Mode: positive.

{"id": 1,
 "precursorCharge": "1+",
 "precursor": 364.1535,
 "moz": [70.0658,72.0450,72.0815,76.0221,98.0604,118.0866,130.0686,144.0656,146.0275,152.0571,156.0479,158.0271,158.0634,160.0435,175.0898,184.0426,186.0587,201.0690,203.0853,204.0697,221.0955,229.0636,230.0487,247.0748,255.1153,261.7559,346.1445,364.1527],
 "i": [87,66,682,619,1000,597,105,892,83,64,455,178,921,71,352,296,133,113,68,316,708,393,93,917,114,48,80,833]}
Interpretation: Tentatively Acv tripeptide, CC(C)C(NC(=O)C(CS)NC(=O)CCCC(N)C(=O)O)C(=O)O or a related isomer (C14H25N3O6S, [M+H]+). Class: Carboxylic acids and derivatives. (p = 0.52). Elutes at 36 s.
Assigned peaks: m/z 364.1527 C14H26N3O6S+ (precursor) | m/z 346.1445 C14H24N3O5S+ (H2O lost) | m/z 247.0748 C9H15N2O4S+ | m/z 230.0487 C9H12NO4S+ | m/z 221.0955 C8H17N2O3S+ | m/z 204.0697 C8H14NO3S+ | m/z 203.0853 C8H15N2O2S+ | m/z 201.0690 C8H13N2O2S+ | m/z 186.0587 C8H12NO2S+ | m/z 184.0426 C8H10NO2S+ | m/z 175.0898 C7H15N2OS+ | m/z 160.0435 C6H10NO2S+ | m/z 158.0634 C7H12NOS+ | m/z 158.0271 C6H8NO2S+ | m/z 156.0479 C7H10NOS+ | m/z 146.0275 C5H8NO2S+ | m/z 144.0656 C6H10NO3+ | m/z 130.0686 C6H12NS+ | m/z 118.0866 C5H12NO2+ | m/z 98.0604 C5H8NO+ | m/z 76.0221 C2H6NS+ | m/z 72.0815 C4H10N+ | m/z 72.0450 C3H6NO+ | m/z 70.0658 C4H8N+
Chance of each structure for C14H25N3O6S [M+H]+: Acv tripeptide, CC(C)C(NC(=O)C(CS)NC(=O)CCCC(N)C(=O)O)C(=O)O: 37% | not listed: 63%

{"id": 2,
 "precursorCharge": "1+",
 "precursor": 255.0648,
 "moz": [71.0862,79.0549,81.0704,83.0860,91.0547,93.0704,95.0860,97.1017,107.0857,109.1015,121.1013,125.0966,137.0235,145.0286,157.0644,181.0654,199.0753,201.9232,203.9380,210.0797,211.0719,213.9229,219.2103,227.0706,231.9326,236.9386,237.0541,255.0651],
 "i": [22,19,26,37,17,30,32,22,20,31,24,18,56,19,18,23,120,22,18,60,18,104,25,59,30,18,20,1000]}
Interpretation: The ion is C15H11O4+. Elutes at 37 s.

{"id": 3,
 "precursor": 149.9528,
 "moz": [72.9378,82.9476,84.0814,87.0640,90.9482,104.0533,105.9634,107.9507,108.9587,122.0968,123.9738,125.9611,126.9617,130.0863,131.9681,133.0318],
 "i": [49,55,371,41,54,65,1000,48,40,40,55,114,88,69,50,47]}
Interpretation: Neutral losses: CO2 to 105.9634. Elutes at 50 s.

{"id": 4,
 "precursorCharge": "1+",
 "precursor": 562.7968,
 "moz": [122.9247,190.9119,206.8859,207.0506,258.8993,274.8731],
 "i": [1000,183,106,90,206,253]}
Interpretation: Likely inorganic or metal-containing ion. (p = 0.80). Elutes at 60 s.

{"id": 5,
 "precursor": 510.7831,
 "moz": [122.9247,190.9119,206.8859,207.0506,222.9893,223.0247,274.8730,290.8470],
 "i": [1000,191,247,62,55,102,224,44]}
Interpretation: Likely inorganic or metal-containing ion. (p = 0.80). Elutes at 61 s.

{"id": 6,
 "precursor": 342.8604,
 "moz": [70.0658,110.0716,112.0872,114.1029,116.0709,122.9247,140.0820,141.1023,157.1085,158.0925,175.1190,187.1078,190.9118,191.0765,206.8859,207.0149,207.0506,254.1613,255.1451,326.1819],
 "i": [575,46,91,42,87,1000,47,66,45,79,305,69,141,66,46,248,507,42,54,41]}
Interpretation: By mass alone: 141.1023 C7H13N2O+, 116.0709 C5H10NO2+, 112.0872 C5H10N3+, 70.0658 C4H8N+. Elutes at 62 s.

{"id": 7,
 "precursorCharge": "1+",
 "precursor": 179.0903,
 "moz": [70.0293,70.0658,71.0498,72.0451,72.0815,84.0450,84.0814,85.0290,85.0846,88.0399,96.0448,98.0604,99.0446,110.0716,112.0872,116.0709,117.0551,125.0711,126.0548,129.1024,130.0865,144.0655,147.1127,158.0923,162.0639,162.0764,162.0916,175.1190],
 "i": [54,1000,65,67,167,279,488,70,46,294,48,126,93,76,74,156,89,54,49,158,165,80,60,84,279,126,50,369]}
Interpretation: Best ion formula, uncertain: C6H12N4NaO+. This ion alone may not settle the call. (p = 0.87). Elutes at 62 s.
Assigned peaks: m/z 162.0639 C6H9N3NaO+ (NH3 lost) | m/z 125.0711 C6H9N2O+ (H3N2Na lost) | m/z 112.0872 C5H10N3+ (CH2NNaO lost) | m/z 110.0716 C5H8N3+ (CH4NNaO lost) | m/z 98.0604 C5H8NO+ (CH4N3Na lost) | m/z 96.0448 C5H6NO+ (CH6N3Na lost) | m/z 84.0814 C5H10N+ (CH2N3NaO lost) | m/z 84.0450 C4H6NO+ (C2H6N3Na lost) | m/z 72.0815 C4H10N+ | m/z 72.0451 C3H6NO+ | m/z 71.0498 C4H7O+ | m/z 70.0658 C4H8N+ | m/z 70.0293 C3H4NO+

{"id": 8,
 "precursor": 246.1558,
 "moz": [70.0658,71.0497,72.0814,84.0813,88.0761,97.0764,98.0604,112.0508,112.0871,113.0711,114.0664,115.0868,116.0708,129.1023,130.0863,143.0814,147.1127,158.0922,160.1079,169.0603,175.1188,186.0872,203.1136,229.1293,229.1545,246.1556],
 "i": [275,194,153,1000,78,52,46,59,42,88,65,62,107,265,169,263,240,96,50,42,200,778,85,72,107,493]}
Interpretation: C9H20N5O3+; most likely C9H19N5O3 as [M+H]+. No structure assigned. This scan alone may not settle the call. (p = 0.82). Elutes at 63 s.
Assigned peaks: m/z 246.1556 C9H20N5O3+ (precursor) | m/z 229.1293 C9H17N4O3+ (NH3 lost) | m/z 203.1136 C7H15N4O3+ (C2H5N lost) | m/z 186.0872 C7H12N3O3+ (C2H8N2 lost) | m/z 175.1188 C6H15N4O2+ (C3H5NO lost) | m/z 160.1079 C6H14N3O2+ (C3H6N2O lost) | m/z 158.0922 C6H12N3O2+ (C3H8N2O lost) | m/z 147.1127 C6H15N2O2+ (C3H5N3O lost) | m/z 143.0814 C6H11N2O2+ | m/z 130.0863 C6H12NO2+ | m/z 129.1023 C6H13N2O+ | m/z 116.0708 C5H10NO2+ | m/z 115.0868 C5H11N2O+ | m/z 114.0664 C4H8N3O+ | m/z 113.0711 C5H9N2O+ | m/z 112.0871 C5H10N3+ | m/z 112.0508 C4H6N3O+ | m/z 98.0604 C5H8NO+ | m/z 97.0764 C5H9N2+ | m/z 88.0761 C4H10NO+ | m/z 84.0813 C5H10N+ | m/z 72.0814 C4H10N+ | m/z 71.0497 C4H7O+ | m/z 70.0658 C4H8N+
Chance of each structure for C9H19N5O3 [M+H]+: alanylarginine, CC(N)C(=O)NC(CCCN=C(N)N)C(=O)O: 18% | Arginylalanine, CC(NC(=O)C(N)CCCNC(=N)N)C(=O)O: 11% | not listed: 71%

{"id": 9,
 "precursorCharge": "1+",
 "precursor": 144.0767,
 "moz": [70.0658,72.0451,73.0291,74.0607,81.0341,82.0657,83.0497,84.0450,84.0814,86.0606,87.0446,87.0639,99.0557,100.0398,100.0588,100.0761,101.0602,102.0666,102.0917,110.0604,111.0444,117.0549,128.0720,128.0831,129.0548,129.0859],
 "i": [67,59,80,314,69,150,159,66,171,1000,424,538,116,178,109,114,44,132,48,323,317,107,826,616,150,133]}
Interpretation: C5H10N3O2+; most likely C5H9N3O2 as [M+H]+. No structure assigned. Elutes at 65 s.

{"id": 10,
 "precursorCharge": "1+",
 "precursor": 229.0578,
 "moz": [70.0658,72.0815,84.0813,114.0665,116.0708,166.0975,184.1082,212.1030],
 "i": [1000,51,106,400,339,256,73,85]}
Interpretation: By mass alone: 116.0708 C5H10NO2+, 114.0665 C4H8N3O+, 72.0815 C4H10N+, 70.0658 C4H8N+. Elutes at 65 s.

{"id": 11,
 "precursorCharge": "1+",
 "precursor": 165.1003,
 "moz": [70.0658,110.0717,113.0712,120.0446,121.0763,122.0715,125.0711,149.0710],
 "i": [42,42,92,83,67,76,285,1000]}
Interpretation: By mass alone: 122.0715 C6H8N3+, 121.0763 C7H9N2+, 113.0712 C5H9N2O+. Elutes at 65 s.

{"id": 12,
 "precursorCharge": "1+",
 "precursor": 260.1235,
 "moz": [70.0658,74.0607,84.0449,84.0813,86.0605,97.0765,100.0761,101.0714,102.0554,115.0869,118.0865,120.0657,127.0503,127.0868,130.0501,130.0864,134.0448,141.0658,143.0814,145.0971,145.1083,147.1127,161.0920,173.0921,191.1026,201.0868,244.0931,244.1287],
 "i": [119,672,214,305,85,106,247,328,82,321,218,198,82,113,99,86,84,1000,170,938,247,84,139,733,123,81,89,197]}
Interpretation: By mass alone: 173.0921 C7H13N2O3+, 161.0920 C6H13N2O3+, 147.1127 C6H15N2O2+, 145.0971 C6H13N2O2+, 143.0814 C6H11N2O2+, 141.0658 C6H9N2O2+, 130.0864 C6H12NO2+, 130.0501 C5H8NO3+, 127.0868 C6H11N2O+, 127.0503 C5H7N2O2+, 120.0657 C4H10NO3+, 118.0865 C5H12NO2+, 115.0869 C5H11N2O+, 102.0554 C4H8NO2+, 101.0714 C4H9N2O+, 100.0761 C5H10NO+, 97.0765 C5H9N2+, 86.0605 C4H8NO+, 84.0813 C5H10N+, 84.0449 C4H6NO+, 74.0607 C3H8NO+, 70.0658 C4H8N+. Ranked ion formulas (unconfirmed): C10H18N3O5+ (score 0.13, explains 91%). Elutes at 68 s.

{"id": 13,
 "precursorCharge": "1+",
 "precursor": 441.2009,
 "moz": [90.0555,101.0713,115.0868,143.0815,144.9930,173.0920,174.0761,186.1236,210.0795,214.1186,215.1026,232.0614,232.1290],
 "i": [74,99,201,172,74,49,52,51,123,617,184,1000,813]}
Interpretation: By mass alone: 143.0815 C6H11N2O2+, 115.0868 C5H11N2O+, 101.0713 C4H9N2O+, 90.0555 C3H8NO2+. Elutes at 72 s.

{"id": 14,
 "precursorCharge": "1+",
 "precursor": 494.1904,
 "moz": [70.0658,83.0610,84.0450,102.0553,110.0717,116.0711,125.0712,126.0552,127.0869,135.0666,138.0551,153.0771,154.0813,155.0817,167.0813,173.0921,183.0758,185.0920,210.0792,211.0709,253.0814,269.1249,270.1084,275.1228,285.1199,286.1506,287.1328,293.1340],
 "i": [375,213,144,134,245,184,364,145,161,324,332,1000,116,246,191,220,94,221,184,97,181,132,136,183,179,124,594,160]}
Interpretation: By mass alone: 173.0921 C7H13N2O3+, 155.0817 C7H11N2O2+, 153.0771 C6H9N4O+, 138.0551 C7H8NO2+, 135.0666 C6H7N4+, 127.0869 C6H11N2O+, 126.0552 C6H8NO2+, 125.0712 C6H9N2O+, 116.0711 C5H10NO2+, 110.0717 C5H8N3+, 102.0553 C4H8NO2+, 84.0450 C4H6NO+, 83.0610 C4H7N2+, 70.0658 C4H8N+. Elutes at 72 s.

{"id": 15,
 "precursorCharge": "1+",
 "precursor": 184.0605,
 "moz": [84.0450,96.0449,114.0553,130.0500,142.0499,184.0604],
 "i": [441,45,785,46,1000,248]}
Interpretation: [M+H-H2O]+ of C8H11NO5; best candidate, uncertain: 1-(2-carboxyethyl)-5-oxopyrrolidine-2-carboxylic acid, O=C(O)CCN1C(=O)CCC1C(=O)O. (p = 0.53). Elutes at 90 s.
Assigned peaks: m/z 184.0604 C8H10NO4+ (precursor) | m/z 142.0499 C6H8NO3+ (C2H2O lost) | m/z 130.0500 C5H8NO3+ (C3H2O lost) | m/z 114.0553 C5H8NO2+ (C3H2O2 lost) | m/z 96.0449 C5H6NO+ (C3H4O3 lost) | m/z 84.0450 C4H6NO+
Chance of each structure: 1-(2-carboxyethyl)-5-oxopyrrolidine-2-carboxylic acid, O=C(O)CCN1C(=O)CCC1C(=O)O as [M+H-H2O]+: 53% | 2-(1-carboxyethylamino)pentanedioic acid, CC(NC(CCC(=O)O)C(=O)O)C(=O)O as [M+H-2H2O]+: 4% | not listed: 43%

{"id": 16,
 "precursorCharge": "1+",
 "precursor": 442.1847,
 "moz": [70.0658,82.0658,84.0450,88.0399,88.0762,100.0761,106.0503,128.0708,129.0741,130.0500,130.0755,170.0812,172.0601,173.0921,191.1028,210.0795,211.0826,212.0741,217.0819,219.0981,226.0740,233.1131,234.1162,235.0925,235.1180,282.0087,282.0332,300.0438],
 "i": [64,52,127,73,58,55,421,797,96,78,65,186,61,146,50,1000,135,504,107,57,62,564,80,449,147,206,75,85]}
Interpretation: By mass alone: 173.0921 C7H13N2O3+, 170.0812 C8H12NO3+, 130.0500 C5H8NO3+, 128.0708 C6H10NO2+, 106.0503 C3H8NO3+, 100.0761 C5H10NO+, 88.0762 C4H10NO+, 88.0399 C3H6NO2+, 84.0450 C4H6NO+, 82.0658 C5H8N+, 70.0658 C4H8N+. Elutes at 93 s.

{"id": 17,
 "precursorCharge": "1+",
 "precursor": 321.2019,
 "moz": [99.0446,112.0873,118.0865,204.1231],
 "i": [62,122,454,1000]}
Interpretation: By mass alone: 118.0865 C5H12NO2+, 112.0873 C5H10N3+, 99.0446 C5H7O2+. Ranked ion formulas (unconfirmed): C14H29N2O6+ (score 0.40, explains 71%). Elutes at 100 s.

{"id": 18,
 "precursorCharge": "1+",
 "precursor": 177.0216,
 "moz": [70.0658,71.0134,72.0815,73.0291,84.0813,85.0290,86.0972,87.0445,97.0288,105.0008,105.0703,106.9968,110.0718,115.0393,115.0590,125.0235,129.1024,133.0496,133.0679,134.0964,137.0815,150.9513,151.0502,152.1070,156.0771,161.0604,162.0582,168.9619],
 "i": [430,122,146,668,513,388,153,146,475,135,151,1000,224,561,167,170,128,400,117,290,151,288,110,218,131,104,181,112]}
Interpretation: By mass alone: 115.0393 C5H7O3+, 97.0288 C5H5O2+, 87.0445 C4H7O2+, 85.0290 C4H5O2+, 73.0291 C3H5O2+, 71.0134 C3H3O2+. Elutes at 100 s.

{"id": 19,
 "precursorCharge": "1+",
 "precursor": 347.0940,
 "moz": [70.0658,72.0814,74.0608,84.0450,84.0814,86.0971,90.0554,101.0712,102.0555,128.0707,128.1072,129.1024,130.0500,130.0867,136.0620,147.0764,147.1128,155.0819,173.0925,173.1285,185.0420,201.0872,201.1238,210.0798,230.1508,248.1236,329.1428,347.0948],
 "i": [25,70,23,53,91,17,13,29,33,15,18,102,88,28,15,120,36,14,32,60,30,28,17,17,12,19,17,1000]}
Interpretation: Neutral losses: C6H10O5 to 185.0420. By mass alone: 147.0764 C5H11N2O3+, 136.0620 C5H6N5+, 130.0867 C6H12NO2+, 130.0500 C5H8NO3+, 129.1024 C6H13N2O+, 128.1072 C7H14NO+, 128.0707 C6H10NO2+, 102.0555 C4H8NO2+, 101.0712 C4H9N2O+, 90.0554 C3H8NO2+, 86.0971 C5H12N+, 84.0814 C5H10N+, 84.0450 C4H6NO+, 74.0608 C3H8NO+, 72.0814 C4H10N+, 70.0658 C4H8N+. Elutes at 101 s.

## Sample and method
Organism: Streptomyces clavuligerus
Instrument: Q Exactive
Sample metadata: genotype: nocE overexpression; extract: methanol
Title: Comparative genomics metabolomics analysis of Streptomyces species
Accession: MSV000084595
